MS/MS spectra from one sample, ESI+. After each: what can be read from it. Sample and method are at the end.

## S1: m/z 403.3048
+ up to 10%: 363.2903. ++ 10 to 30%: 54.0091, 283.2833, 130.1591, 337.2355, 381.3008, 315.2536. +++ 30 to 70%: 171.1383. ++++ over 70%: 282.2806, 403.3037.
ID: Ion formula C22H43O6+; adduct and structure open. A better scan would help confirm this.

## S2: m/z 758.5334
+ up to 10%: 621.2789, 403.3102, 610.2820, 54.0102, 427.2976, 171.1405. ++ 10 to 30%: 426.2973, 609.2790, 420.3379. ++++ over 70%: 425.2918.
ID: Formula candidates: C41H77NO9P+ (score 0.16, explains 63%). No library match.

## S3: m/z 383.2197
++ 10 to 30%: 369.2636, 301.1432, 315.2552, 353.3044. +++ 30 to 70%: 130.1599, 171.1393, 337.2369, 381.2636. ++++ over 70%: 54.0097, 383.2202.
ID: Fragments with one fitting formula: 130.1599 C8H20N+. No confident formula. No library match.

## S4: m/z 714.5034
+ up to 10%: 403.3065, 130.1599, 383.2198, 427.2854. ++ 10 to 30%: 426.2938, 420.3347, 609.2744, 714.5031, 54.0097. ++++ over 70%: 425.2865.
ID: Fragments with one fitting formula: 130.1599 C8H20N+. No confident formula. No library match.

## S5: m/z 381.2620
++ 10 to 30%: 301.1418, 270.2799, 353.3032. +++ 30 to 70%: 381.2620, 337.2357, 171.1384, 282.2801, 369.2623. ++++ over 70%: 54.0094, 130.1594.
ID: Fragments with one fitting formula: 171.1384 C10H19O2+, 130.1594 C8H20N+. No confident formula. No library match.

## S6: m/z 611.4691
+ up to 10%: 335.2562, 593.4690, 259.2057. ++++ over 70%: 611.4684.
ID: Ion formula probably C39H63O5+.

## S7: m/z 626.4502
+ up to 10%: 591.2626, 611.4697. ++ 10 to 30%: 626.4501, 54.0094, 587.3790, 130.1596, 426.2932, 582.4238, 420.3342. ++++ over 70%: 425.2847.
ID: Fragments with one fitting formula: 130.1596 C8H20N+. No confident formula. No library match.

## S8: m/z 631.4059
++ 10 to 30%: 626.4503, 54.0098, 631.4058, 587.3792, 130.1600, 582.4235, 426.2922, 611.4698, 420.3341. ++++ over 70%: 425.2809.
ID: Fragments with one fitting formula: 130.1600 C8H20N+. No confident formula. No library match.

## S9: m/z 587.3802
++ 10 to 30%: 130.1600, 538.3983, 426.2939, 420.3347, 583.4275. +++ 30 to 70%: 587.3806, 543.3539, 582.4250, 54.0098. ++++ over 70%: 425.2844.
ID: Fragments with one fitting formula: 130.1600 C8H20N+. No confident formula. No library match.

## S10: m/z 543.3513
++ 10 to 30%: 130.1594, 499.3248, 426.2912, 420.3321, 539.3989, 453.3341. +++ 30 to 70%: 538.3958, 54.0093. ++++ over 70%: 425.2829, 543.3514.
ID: Fragments with one fitting formula: 130.1594 C8H20N+. No confident formula. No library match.

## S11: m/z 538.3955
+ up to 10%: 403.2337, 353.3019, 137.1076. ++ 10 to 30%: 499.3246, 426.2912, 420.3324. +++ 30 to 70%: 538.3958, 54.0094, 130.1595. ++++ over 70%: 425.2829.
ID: Fragments with one fitting formula: 137.1076 C8H13N2+, 130.1595 C8H20N+. No confident formula. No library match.

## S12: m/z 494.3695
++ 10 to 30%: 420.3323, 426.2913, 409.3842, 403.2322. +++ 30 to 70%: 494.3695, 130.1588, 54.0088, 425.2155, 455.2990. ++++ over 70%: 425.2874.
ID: Fragments with one fitting formula: 130.1588 C8H20N+. No confident formula. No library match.

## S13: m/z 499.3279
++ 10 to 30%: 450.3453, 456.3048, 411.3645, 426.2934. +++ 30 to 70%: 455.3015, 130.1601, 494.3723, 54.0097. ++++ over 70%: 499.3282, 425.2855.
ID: Fragments with one fitting formula: 130.1601 C8H20N+. No confident formula. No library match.

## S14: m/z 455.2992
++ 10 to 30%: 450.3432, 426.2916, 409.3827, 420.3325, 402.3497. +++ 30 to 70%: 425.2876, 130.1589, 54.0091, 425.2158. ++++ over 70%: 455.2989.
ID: Losses from the precursor: CH2O to 425.2876. Fragments with one fitting formula: 130.1589 C8H20N+. No confident formula. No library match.

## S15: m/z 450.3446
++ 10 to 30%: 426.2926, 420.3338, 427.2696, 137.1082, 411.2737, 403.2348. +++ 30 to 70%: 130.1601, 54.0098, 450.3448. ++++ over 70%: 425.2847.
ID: Losses from the precursor: CH2O to 420.3338. Fragments with one fitting formula: 137.1082 C8H13N2+, 130.1601 C8H20N+. No confident formula. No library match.

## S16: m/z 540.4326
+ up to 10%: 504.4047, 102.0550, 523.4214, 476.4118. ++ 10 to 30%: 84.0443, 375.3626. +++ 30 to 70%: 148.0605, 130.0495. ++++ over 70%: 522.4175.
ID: Fragments with one fitting formula: 130.0495 C5H8NO3+, 102.0550 C4H8NO2+, 84.0443 C4H6NO+. No confident formula. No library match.

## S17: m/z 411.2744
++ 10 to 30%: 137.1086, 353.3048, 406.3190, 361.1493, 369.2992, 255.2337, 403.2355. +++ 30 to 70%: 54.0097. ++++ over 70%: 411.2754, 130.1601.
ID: No confident formula. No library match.

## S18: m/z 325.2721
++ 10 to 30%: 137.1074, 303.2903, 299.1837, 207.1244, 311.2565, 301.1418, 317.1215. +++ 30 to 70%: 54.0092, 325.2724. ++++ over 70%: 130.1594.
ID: Fragments with one fitting formula: 130.1594 C8H20N+. No confident formula. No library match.

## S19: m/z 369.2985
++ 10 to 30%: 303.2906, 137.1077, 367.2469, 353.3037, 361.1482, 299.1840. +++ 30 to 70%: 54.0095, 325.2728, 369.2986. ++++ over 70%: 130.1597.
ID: Fragments with one fitting formula: 137.1077 C8H13N2+, 130.1597 C8H20N+. No confident formula. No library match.

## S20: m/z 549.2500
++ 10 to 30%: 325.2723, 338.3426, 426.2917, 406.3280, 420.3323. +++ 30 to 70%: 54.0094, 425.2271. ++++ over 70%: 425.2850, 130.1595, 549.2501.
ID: Fragments with one fitting formula: 130.1595 C8H20N+. No confident formula. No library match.

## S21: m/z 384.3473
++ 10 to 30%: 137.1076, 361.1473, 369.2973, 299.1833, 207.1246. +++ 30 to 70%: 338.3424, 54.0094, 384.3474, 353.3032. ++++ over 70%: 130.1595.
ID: Ion formula probably C23H46NO3+.

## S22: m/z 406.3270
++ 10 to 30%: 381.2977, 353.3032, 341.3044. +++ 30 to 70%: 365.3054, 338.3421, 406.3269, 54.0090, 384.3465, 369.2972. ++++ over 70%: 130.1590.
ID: Fragments with one fitting formula: 130.1590 C8H20N+. No confident formula. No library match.

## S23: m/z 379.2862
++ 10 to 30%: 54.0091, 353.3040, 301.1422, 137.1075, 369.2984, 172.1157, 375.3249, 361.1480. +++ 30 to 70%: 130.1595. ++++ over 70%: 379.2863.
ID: Ion formula probably C23H39O4+. A better scan would help confirm this. Much of the strong signal is not assigned to this ion.

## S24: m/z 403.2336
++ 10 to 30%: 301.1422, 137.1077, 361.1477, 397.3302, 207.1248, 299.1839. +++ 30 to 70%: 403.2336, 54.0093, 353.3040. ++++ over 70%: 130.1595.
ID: Fragments with one fitting formula: 137.1077 C8H13N2+, 130.1595 C8H20N+. No confident formula. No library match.

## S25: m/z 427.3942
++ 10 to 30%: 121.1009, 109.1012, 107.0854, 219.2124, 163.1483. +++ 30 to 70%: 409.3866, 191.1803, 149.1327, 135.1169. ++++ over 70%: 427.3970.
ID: Fragments with one fitting formula: 163.1483 C12H19+, 149.1327 C11H17+, 135.1169 C10H15+, 121.1009 C9H13+, 109.1012 C8H13+, 107.0854 C8H11+. No confident formula. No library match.

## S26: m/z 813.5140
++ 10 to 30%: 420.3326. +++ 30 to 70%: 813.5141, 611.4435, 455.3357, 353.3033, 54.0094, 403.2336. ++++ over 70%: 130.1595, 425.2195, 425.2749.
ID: Fragments with one fitting formula: 130.1595 C8H20N+. No confident formula. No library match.

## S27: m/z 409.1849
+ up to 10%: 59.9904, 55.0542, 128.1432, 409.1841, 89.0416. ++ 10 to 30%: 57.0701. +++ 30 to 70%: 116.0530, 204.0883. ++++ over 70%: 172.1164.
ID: Fragments with one fitting formula: 57.0701 C4H9+, 55.0542 C4H7+. No confident formula. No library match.

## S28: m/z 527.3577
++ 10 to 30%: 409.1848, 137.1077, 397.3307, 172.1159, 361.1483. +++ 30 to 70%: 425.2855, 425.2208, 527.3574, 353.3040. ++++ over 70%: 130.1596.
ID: Fragments with one fitting formula: 137.1077 C8H13N2+, 130.1596 C8H20N+. No confident formula. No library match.

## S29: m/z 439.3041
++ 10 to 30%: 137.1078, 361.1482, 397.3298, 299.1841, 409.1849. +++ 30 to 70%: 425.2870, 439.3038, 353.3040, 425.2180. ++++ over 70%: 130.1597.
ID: Losses from the precursor: C3H2O3 to 353.3040. Fragments with one fitting formula: 137.1078 C8H13N2+, 130.1597 C8H20N+. No confident formula. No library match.

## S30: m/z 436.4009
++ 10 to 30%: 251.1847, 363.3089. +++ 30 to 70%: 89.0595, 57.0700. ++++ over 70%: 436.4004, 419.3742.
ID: [M+NH4]+ of C24H50O5; a weak lead is 2-[2-[2-(2-hexadecoxyethoxy)ethoxy]ethoxy]ethanol, CCCCCCCCCCCCCCCCOCCOCCOCCOCCO or something close to it.
Ranked candidates for C24H50O5 [M+NH4]+: 2-[2-[2-(2-hexadecoxyethoxy)ethoxy]ethoxy]ethanol, CCCCCCCCCCCCCCCCOCCOCCOCCOCCO: 0.38 | 1-[2-[2-[2-(2-octoxyethoxy)ethoxy]ethoxy]ethoxy]octane, CCCCCCCCOCCOCCOCCOCCOCCCCCCCC: 0.03 | something else: 0.59
Peaks: 57.0700 C4H9+ | 251.1847 C12H27O5+ (loss of C12H27N) | 419.3742 C24H51O5+ (loss of NH3) | 436.4004 C24H54NO5+ precursor

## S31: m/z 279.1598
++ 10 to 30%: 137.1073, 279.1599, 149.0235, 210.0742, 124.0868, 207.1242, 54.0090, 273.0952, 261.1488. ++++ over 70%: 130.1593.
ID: Losses from the precursor: H2O to 261.1488. Fragments with one fitting formula: 137.1073 C8H13N2+, 130.1593 C8H20N+, 124.0868 C6H10N3+. Formula candidates: C10H24N4O3P+ (score 0.25, explains 77%). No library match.

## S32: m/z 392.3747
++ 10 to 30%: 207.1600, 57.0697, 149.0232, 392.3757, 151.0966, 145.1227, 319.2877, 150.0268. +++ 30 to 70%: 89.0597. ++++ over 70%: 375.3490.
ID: [M+NH4]+ of C22H46O4; a weak lead is 1-[2-[2-(2-butoxyethoxy)ethoxy]ethoxy]dodecane, CCCCCCCCCCCCOCCOCCOCCOCCCC or something close to it. Likely class: Organooxygen compounds.
Ranked candidates for C22H46O4 [M+NH4]+: 1-[2-[2-(2-butoxyethoxy)ethoxy]ethoxy]dodecane, CCCCCCCCCCCCOCCOCCOCCOCCCC: 0.67 | something else: 0.33
Peaks: 57.0697 C4H9+ | 145.1227 C8H17O2+ | 151.0966 C6H15O4+ | 207.1600 C10H23O4+ (loss of C12H27N) | 375.3490 C22H47O4+ (loss of NH3) | 392.3757 C22H50NO4+ precursor

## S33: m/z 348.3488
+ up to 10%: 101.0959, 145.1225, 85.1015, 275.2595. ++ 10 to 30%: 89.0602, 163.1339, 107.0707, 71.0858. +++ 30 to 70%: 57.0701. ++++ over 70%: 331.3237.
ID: C20H46NO3+; most likely C20H42O3 as [M+NH4]+. No structure assigned. Likely class: Organooxygen compounds.
Ranked candidates for C20H42O3 [M+NH4]+: 1-[2-(2-butoxyethoxy)ethoxy]dodecane, CCCCCCCCCCCCOCCOCCOCCCC: 0.44 | something else: 0.56
Peaks: 57.0701 C4H9+ | 71.0858 C5H11+ | 85.1015 C6H13+ | 101.0959 C6H13O+ | 107.0707 C4H11O3+ | 145.1225 C8H17O2+ | 163.1339 C8H19O3+ (loss of C12H27N) | 275.2595 C16H35O3+ (loss of C4H11N)

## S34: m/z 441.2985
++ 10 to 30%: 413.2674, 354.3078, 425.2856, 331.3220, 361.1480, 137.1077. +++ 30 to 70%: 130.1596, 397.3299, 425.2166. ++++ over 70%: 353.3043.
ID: Losses from the precursor: C2H4 to 413.2674. Fragments with one fitting formula: 137.1077 C8H13N2+, 130.1596 C8H20N+. No confident formula. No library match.
